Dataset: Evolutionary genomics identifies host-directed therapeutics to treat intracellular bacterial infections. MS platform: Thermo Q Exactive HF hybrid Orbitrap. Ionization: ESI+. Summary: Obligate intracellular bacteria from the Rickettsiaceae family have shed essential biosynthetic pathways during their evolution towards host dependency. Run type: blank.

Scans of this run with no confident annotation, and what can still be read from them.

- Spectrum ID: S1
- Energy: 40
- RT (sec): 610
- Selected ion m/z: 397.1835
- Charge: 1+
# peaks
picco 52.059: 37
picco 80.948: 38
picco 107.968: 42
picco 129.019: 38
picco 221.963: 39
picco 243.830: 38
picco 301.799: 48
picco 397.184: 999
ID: Ion formula C18H30NaO8+; adduct and structure open. This ion alone may not settle the call.

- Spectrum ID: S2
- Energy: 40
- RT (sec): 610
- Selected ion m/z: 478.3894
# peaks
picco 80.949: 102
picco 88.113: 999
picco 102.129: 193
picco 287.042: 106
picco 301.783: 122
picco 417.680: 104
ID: Ion formula probably C29H52NO4+. Likely class: Steroids and steroid derivatives. (p = 0.51).
Fragment ions: 88.113: C5H14N+; 102.129: C6H16N+

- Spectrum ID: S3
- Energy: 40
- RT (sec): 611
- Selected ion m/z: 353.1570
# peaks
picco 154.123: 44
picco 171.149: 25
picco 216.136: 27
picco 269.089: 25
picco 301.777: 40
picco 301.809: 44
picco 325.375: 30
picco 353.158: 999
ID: Ion formula C16H26NaO7+; adduct and structure open. This ion alone may not settle the call.

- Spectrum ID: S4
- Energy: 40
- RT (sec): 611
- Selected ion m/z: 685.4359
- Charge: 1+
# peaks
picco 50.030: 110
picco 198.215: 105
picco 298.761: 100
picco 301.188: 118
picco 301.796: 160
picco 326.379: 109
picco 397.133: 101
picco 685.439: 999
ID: Ion formula C42H63NaO4P+; adduct and structure open. This ion alone may not settle the call.

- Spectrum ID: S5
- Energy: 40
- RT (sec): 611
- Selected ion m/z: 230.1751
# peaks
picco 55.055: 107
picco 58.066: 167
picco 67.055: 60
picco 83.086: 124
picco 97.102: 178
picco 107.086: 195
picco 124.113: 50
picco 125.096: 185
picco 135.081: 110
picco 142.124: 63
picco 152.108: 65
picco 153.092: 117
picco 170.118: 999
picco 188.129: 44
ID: C12H24NO3+; most likely C12H23NO3 as [M+H]+. No structure assigned. Likely class: Fatty Acyls. (p = 0.78).
Fragment ions: 55.055: C4H7+; 58.066: C3H8N+; 67.055: C5H7+; 83.086: C6H11+; 97.102: C7H13+; 107.086: C8H11+; 124.113: C8H14N+; 125.096: C8H13O+; 135.081: C9H11O+ loss of C3H13NO2; 142.124: C8H16NO+ loss of C4H8O2; 152.108: C9H14NO+ loss of C3H10O2; 153.092: C9H13O2+ loss of C3H11NO; 170.118: C9H16NO2+ loss of C3H8O; 188.129: C9H18NO3+ loss of C3H6

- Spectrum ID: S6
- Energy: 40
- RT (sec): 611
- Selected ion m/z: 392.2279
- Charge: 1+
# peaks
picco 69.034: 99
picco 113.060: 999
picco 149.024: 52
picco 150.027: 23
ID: Tentatively C=C(C)C(=O)OCCOCCOCCOCCOCCOC(=O)C(=C)C (C18H30O8, [M+NH4]+). (p = 0.68).
Fragment ions: 69.034: C4H5O+; 113.060: C6H9O2+; 149.024: C8H5O3+
Chance of each structure for C18H30O8 [M+NH4]+: C=C(C)C(=O)OCCOCCOCCOCCOCCOC(=O)C(=C)C (68%); not listed (32%)

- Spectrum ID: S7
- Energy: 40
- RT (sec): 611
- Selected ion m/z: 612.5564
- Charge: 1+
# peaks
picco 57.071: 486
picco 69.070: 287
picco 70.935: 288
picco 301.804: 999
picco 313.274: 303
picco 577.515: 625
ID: Ion formula C37H74NO5+; adduct and structure open.

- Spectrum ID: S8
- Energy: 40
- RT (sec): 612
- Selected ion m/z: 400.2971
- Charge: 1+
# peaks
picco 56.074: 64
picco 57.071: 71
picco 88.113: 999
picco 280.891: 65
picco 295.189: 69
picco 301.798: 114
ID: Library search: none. Formula candidates: C22H43NO3P+, score 0.24. By mass alone: 88.113 C5H14N+.

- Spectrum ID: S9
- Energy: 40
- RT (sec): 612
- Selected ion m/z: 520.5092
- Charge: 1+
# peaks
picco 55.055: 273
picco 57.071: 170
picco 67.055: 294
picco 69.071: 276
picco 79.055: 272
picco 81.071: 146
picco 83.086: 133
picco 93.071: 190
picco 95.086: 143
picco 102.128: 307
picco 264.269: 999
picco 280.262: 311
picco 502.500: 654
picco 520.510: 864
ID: Ion formula C34H66NO2+; adduct and structure open. (p = 0.99).
Fragment ions: 55.055: C4H7+; 57.071: C4H9+; 67.055: C5H7+; 69.071: C5H9+; 79.055: C6H7+; 81.071: C6H9+; 83.086: C6H11+; 93.071: C7H9+; 95.086: C7H11+; 102.128: C6H16N+; 502.500: C34H64NO+ loss of H2O; 520.510: C34H66NO2+ precursor

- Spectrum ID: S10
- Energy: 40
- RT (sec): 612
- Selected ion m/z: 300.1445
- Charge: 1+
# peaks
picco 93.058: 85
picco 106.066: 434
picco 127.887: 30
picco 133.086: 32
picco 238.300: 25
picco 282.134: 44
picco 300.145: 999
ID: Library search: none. Formula candidates: C14H22NO6+, score 0.77. If right, neutral C14H21NO6, [M+H]+. If C14H22NO6+: main product ions: 133.086 C6H13O3+, 106.066 C7H8N+.

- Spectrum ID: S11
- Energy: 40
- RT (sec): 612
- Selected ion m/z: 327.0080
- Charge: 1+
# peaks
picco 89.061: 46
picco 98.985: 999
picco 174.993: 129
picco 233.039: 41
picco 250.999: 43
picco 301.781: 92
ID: Ion formula probably C9H19Cl3O4P+.

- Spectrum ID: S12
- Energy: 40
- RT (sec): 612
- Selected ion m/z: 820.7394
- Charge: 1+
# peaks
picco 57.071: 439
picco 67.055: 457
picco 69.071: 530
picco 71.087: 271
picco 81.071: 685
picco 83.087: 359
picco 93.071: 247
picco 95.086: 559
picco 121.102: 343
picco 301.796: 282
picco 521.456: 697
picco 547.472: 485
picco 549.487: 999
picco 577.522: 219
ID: Ion formula C51H98NO6+; adduct and structure open. Likely class: Glycerolipids. (p = 1.00).
Fragment ions: 57.071: C4H9+; 67.055: C5H7+; 69.071: C5H9+; 71.087: C5H11+; 81.071: C6H9+; 83.087: C6H11+; 93.071: C7H9+; 95.086: C7H11+; 121.102: C9H13+; 577.522: C37H69O4+

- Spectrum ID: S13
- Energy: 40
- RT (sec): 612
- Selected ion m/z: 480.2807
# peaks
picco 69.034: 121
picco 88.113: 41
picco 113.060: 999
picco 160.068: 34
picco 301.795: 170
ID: Tentatively C=C(C)C(=O)OCCOCCOCCOCCOCCOCCOCCOC(=O)C(=C)C (C22H38O10, [M+NH4]+). Likely class: Carboxylic acids and derivatives. (p = 0.54).
Fragment ions: 69.034: C4H5O+; 113.060: C6H9O2+
Chance of each structure for C22H38O10 [M+NH4]+: C=C(C)C(=O)OCCOCCOCCOCCOCCOCCOCCOC(=O)C(=C)C (54%); not listed (46%)

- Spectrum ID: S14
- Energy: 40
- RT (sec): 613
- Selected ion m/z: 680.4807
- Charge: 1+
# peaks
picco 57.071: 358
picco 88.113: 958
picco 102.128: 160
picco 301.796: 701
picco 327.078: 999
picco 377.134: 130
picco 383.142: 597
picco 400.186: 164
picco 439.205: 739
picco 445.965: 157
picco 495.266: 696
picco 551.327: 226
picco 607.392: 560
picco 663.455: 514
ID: Ion formula C42H67NO4P+; adduct and structure open. This ion alone may not settle the call.

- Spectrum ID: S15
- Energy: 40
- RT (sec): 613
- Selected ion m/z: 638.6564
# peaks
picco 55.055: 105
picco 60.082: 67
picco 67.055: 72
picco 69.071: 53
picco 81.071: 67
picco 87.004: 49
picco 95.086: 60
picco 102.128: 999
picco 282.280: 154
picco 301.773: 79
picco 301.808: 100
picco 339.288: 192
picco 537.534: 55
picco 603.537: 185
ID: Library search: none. Formula: undetermined. By mass alone: 102.128 C6H16N+, 95.086 C7H11+. The spectrum may be mixed.

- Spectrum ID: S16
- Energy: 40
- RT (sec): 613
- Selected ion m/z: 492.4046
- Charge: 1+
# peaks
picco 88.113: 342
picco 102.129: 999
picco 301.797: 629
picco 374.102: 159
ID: Ion formula probably C30H54NO4+. (p = 0.83).
Fragment ions: 88.113: C5H14N+; 102.129: C6H16N+

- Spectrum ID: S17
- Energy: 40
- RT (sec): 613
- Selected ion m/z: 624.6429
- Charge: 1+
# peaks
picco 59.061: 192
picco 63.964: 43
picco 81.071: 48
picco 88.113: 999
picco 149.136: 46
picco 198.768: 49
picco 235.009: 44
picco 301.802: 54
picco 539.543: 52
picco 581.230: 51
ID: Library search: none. Formula candidates: C44H82N+, score 0.36. By mass alone: 88.113 C5H14N+.

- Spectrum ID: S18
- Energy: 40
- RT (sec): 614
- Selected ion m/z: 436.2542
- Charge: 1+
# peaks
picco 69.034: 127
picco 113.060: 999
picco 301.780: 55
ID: Tentatively C=C(C)C(=O)OCCOCCOCCOCCOCCOCCOC(=O)C(=C)C (C20H34O9, [M+NH4]+). (p = 0.68).
Fragment ions: 69.034: C4H5O+; 113.060: C6H9O2+
Chance of each structure for C20H34O9 [M+NH4]+: C=C(C)C(=O)OCCOCCOCCOCCOCCOCCOC(=O)C(=C)C (68%); not listed (32%)

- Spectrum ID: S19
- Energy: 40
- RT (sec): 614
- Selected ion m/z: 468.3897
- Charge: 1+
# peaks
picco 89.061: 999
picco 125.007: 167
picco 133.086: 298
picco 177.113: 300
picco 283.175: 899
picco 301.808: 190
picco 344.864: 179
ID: C24H54NO7+; most likely C24H50O7 as [M+NH4]+. No structure assigned. Likely class: Organooxygen compounds. This scan alone may not settle the call. (p = 0.72).
Chance of each structure for C24H50O7 [M+NH4]+: Hexaethylene glycol monododecyl ether, CCCCCCCCCCCCOCCOCCOCCOCCOCCOCCO (10%); CCCCCCCCCCC(C)OCCOCCOCCOCCOCCOCCO (in silico) (7%); CC(C)CC(C)CC(CC(C)C)OCCOCCOCCOCCOCCOCCO (3%); not listed (80%)

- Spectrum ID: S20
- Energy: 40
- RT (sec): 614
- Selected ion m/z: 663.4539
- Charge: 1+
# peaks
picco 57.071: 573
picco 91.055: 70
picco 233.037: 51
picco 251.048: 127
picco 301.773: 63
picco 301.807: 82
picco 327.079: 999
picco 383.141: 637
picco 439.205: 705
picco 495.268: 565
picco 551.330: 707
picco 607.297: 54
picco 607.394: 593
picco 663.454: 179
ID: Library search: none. Formula: undetermined. Losses from the precursor: C4H8 to 607.394. By mass alone: 91.055 C7H7+.

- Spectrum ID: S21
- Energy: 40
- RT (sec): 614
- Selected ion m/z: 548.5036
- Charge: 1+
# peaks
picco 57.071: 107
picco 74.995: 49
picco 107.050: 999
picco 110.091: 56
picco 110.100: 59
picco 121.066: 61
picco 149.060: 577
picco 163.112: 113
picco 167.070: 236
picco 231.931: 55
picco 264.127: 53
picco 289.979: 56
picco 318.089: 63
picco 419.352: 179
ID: [M+NH4]+ of C35H62O3; probably Irganox 1076, CCCCCCCCCCCCCCCCCCOC(=O)CCc1cc(C(C)(C)C)c(O)c(C(C)(C)C)c1 or a near isomer. Likely class: Fatty Acyls. This scan alone may not settle the call. (p = 0.73).
Fragment ions: 57.071: C4H9+; 107.050: C7H7O+; 121.066: C8H9O+; 149.060: C9H9O2+; 163.112: C11H15O+
Chance of each structure for C35H62O3 [M+NH4]+: Irganox 1076, CCCCCCCCCCCCCCCCCCOC(=O)CCc1cc(C(C)(C)C)c(O)c(C(C)(C)C)c1 (73%); not listed (27%)

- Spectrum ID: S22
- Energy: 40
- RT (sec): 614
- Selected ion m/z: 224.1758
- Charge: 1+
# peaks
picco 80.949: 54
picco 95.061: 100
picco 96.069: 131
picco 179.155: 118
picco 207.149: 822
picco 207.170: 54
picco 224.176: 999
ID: Ion formula C12H22N3O+; adduct and structure open.

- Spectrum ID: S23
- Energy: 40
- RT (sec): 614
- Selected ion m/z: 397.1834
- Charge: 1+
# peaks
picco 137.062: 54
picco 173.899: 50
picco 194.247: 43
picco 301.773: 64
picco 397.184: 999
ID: Ion formula C18H30NaO8+; adduct and structure open. This ion alone may not settle the call.

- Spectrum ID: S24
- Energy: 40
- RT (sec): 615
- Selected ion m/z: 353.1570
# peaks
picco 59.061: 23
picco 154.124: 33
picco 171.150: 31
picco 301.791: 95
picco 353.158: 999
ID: Ion formula C16H26NaO7+; adduct and structure open. This ion alone may not settle the call.

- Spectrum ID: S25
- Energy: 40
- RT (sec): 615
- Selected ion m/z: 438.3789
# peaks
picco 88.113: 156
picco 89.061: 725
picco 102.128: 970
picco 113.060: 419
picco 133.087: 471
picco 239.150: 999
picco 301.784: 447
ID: Ion formula probably C23H52NO6+. Likely class: Organooxygen compounds. (p = 0.75).
Fragment ions: 113.060: C6H9O2+; 239.150: C10H23O6+

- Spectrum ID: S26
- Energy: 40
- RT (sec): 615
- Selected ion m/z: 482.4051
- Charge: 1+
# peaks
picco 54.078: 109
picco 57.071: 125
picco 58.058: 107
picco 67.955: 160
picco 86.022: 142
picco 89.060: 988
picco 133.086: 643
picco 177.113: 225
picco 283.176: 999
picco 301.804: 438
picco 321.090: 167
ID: Ion formula C25H56NO7+; adduct and structure open.

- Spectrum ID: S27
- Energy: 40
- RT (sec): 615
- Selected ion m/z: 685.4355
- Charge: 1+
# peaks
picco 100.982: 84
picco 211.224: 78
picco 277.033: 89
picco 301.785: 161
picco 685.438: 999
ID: Ion formula C42H63NaO4P+; adduct and structure open. This ion alone may not settle the call.

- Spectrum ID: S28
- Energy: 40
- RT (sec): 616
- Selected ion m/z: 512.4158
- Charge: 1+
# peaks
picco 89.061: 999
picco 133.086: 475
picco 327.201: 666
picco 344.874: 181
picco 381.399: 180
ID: Tentatively Dodecylheptaglycol, CCCCCCCCCCCCOCCOCCOCCOCCOCCOCCOCCO or a related isomer (C26H54O8, [M+NH4]+). (p = 0.51).
Fragment ions: 89.061: C4H9O2+; 133.086: C6H13O3+
Chance of each structure for C26H54O8 [M+NH4]+: Dodecylheptaglycol, CCCCCCCCCCCCOCCOCCOCCOCCOCCOCCOCCO (40%); CCCCCCOCCOCCOCCOCCOCCOCCOCCOCCCCCC (6%); CCCCCCCOCCOCCOCCOCCOCCOCCOCCOCCCCC (6%); not listed (48%)

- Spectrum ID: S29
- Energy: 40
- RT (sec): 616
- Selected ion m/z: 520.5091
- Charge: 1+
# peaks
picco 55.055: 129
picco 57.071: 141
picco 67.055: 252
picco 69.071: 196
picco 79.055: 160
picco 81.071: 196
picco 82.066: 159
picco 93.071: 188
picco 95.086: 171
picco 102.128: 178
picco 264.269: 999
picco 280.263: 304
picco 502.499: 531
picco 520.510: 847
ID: Ion formula C34H66NO2+; adduct and structure open. (p = 0.99).
Fragment ions: 55.055: C4H7+; 57.071: C4H9+; 67.055: C5H7+; 69.071: C5H9+; 79.055: C6H7+; 81.071: C6H9+; 82.066: C5H8N+; 93.071: C7H9+; 95.086: C7H11+; 102.128: C6H16N+; 520.510: C34H66NO2+ precursor
